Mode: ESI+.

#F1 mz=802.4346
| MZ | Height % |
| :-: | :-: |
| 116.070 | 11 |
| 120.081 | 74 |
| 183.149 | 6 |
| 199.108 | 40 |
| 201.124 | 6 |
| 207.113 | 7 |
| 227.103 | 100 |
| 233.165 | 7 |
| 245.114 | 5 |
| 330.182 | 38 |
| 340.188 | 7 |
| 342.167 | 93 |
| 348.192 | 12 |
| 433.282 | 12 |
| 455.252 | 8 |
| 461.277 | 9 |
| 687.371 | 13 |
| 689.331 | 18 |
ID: Tentative composition C39H60N7O11+. Another ion of the same compound would help confirm this. Confidence 0.66. RT 322 s.

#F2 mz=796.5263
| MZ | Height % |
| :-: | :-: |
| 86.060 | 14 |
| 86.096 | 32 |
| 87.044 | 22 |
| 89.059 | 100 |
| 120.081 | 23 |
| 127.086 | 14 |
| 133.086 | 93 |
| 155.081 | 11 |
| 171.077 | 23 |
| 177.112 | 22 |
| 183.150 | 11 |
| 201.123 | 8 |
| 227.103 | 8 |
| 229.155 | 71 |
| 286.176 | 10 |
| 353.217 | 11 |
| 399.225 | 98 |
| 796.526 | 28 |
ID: Tentative composition C36H78NO17+. Likely class: Organooxygen compounds. This scan alone may not settle the call. Confidence 0.78. RT 321 s.

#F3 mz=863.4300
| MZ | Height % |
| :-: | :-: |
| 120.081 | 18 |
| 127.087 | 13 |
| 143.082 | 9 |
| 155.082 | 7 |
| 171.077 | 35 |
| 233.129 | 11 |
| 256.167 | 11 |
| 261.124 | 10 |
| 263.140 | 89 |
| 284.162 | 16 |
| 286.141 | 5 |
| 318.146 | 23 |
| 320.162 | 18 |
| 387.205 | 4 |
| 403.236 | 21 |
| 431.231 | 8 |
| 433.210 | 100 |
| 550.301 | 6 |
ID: Likely formula C43H58N8O11 ([M+H]+, ion C43H59N8O11+). This scan alone may not settle the call. Confidence 0.83. RT 321 s.

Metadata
Source: Burkholderia
Mass spectrometer: Orbitrap ID-X
This injection: medium: 2S4G; extract: XAD resin; method: Orbitrap ID-X LC-MS/MS
Data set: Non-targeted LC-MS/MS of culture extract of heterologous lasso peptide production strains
